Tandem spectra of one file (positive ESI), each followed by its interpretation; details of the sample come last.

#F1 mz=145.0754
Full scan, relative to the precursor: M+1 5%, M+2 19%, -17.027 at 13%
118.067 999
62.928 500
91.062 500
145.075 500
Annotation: Composition C9H9N2+; not identified further. A better scan would help confirm this. Much of the strong signal is not assigned to this ion. tR 68 s.

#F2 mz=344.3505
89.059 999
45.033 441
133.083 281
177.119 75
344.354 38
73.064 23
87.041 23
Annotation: Low-mass fragments fit 89.059 C4H9O2+, 45.033 C2H5O+. The spectrum may be mixed. tR 68 s.

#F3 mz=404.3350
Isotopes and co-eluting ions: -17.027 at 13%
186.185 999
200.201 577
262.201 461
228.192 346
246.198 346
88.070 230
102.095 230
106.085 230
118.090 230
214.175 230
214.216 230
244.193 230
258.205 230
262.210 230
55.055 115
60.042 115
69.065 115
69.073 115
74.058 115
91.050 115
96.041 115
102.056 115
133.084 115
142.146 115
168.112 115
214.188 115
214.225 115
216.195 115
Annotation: Low-mass fragments fit 106.085 C4H12NO2+, 102.056 C4H8NO2+, 55.055 C4H7+. Formula candidates: C22H46NO5+, score 0.17. tR 68 s.

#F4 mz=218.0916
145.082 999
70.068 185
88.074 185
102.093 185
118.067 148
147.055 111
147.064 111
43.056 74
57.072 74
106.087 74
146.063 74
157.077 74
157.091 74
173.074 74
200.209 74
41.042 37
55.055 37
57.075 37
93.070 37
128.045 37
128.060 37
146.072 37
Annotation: Tentative composition C11H12N3O2+. A better scan would help confirm this. Much of the strong signal is not assigned to this ion. The spectrum may be mixed. tR 68 s.

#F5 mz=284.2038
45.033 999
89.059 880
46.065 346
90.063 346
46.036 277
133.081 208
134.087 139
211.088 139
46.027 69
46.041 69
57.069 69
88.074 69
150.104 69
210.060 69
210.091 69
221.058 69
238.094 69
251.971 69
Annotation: Low-mass fragments fit 57.069 C4H9+, 46.065 C2H8N+, 45.033 C2H5O+. tR 68 s.

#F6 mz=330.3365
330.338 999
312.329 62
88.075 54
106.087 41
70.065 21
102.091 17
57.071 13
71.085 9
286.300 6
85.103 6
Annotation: Composition C20H44NO2+; not identified further. tR 68 s.
Peaks: 330.338 = precursor | 71.085 = C5H11+ | 57.071 = C4H9+

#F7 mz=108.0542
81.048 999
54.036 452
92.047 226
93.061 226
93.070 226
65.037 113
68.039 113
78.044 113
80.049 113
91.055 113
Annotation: Low-mass fragments fit 80.049 C5H6N+. The spectrum may be mixed. tR 69 s.

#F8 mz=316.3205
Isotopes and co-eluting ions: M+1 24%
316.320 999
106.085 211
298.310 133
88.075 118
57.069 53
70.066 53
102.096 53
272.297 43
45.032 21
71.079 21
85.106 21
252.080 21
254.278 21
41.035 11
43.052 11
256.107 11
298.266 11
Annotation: Composition C19H42NO2+; not identified further. A better scan would help confirm this. tR 69 s.
Peaks: 316.320 = precursor | 298.310 = C19H40NO+ (H2O lost) | 106.085 = C4H12NO2+ | 88.075 = C4H10NO+ | 70.066 = C4H8N+ | 57.069 = C4H9+ | 45.032 = C2H5O+
Structure candidates, most likely first: 48% 2-[2-hydroxyethyl(pentadecyl)amino]ethanol, CCCCCCCCCCCCCCCN(CCO)CCO as [M+H]+ | 3% FA 19:0, CCCCCCCCCCCCCCCCCCC(=O)O as [M+NH4]+ | 49% something else

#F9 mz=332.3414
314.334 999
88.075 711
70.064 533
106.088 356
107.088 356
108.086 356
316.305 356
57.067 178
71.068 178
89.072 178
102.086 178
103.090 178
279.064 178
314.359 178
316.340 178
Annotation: Low-mass fragments fit 89.072 C3H9N2O+, 88.075 C4H10NO+, 70.064 C4H8N+. tR 69 s.

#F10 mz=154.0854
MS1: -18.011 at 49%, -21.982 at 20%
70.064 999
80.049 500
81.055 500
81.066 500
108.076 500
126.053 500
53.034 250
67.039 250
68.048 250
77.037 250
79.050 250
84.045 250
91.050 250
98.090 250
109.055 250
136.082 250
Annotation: Tentative composition C8H12NO2+. Much of the strong signal is not assigned to this ion. tR 70 s.

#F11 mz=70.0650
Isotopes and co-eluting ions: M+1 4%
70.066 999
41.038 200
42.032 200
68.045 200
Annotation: Composition C4H8N+; not identified further. A better scan would help confirm this. tR 70 s.

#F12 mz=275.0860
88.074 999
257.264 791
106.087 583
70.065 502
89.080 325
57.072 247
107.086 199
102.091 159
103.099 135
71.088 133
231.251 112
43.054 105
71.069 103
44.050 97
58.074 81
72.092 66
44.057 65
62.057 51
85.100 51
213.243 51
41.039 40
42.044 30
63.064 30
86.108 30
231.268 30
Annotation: Low-mass fragments fit 107.086 C8H11+, 106.087 C4H12NO2+, 85.100 C6H13+, 70.065 C4H8N+, 44.050 C2H6N+, 43.054 C3H7+. The spectrum may be mixed. tR 70 s.

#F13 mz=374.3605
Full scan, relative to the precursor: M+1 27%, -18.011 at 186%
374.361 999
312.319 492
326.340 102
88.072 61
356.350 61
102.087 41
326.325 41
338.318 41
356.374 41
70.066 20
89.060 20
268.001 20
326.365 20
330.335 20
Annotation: Tentative composition C22H48NO3+. A better scan would help confirm this. tR 71 s.

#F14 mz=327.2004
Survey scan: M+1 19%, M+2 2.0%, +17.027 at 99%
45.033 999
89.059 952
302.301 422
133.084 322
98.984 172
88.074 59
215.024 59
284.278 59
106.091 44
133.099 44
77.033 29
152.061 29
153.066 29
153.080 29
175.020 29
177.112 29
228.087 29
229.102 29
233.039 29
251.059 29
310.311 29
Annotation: [M+H]+ of C14H30O8; best candidate, uncertain: heptaethylene glycol, OCCOCCOCCOCCOCCOCCOCCO. The call may need more than this one scan. tR 71 s.
Peaks: 133.084 = C6H13O3+ | 89.059 = C4H9O2+ | 45.033 = C2H5O+
Structure candidates for C14H30O8 [M+H]+, most likely first: 61% heptaethylene glycol, OCCOCCOCCOCCOCCOCCOCCO | 39% something else

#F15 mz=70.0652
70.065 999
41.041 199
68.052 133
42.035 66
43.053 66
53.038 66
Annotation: Tentative composition C4H8N+. A better scan would help confirm this. tR 72 s.

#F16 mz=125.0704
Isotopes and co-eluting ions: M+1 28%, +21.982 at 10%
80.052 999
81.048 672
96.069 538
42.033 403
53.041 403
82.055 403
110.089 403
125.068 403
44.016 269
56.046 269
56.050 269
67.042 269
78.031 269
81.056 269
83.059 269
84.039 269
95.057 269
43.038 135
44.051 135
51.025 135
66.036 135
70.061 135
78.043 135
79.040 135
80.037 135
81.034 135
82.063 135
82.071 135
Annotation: Precursor loses C2H2O to 83.059. Low-mass fragments fit 56.050 C3H6N+, 44.051 C2H6N+, 42.033 C2H4N+. tR 74 s.

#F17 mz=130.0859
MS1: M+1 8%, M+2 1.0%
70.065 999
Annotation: Tentative composition C6H12NO2+. tR 74 s.
Peaks: 70.065 = C4H8N+ (C2H4O2 lost)
Structure candidates for C6H11NO2 [M+H]+, most likely first: 9% O=C(O)CC1CCCN1 | 6% Methyl D-prolinate, COC(=O)C1CCCN1 | 85% something else

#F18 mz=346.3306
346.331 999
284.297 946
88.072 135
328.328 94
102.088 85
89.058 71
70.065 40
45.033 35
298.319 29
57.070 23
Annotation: Composition C20H44NO3+; not identified further. A better scan would help confirm this. tR 75 s.
Peaks: 346.331 = precursor | 284.297 = C18H38NO+ (C2H6O2 lost) | 70.065 = C4H8N+
Structure candidates for C20H43NO3 [M+H]+, most likely first: 48% 2-[2-(2-hydroxyethoxy)ethyl-tetradecylamino]ethanol, CCCCCCCCCCCCCCN(CCO)CCOCCO | 52% something else

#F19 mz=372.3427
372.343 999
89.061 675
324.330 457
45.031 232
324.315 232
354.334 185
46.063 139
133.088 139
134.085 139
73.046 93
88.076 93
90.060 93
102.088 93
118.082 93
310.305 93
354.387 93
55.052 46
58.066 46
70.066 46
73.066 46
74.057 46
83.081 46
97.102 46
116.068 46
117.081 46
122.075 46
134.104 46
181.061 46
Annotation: Low-mass fragments fit 97.102 C7H13+, 88.076 C4H10NO+, 73.066 C4H9O+, 70.066 C4H8N+, 58.066 C3H8N+. The spectrum may be mixed. tR 76 s.

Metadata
Source: Homo sapiens
Instrument: ABI Sciex 6600 TripleTOF
Study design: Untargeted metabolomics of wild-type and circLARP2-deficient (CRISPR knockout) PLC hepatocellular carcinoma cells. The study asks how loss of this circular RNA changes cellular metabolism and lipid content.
Material: Cultured cells
Strain: PLC/PRF/5 (PLC) hepatocellular carcinoma cell line
Genotype: circLARP2 knockout
Sample: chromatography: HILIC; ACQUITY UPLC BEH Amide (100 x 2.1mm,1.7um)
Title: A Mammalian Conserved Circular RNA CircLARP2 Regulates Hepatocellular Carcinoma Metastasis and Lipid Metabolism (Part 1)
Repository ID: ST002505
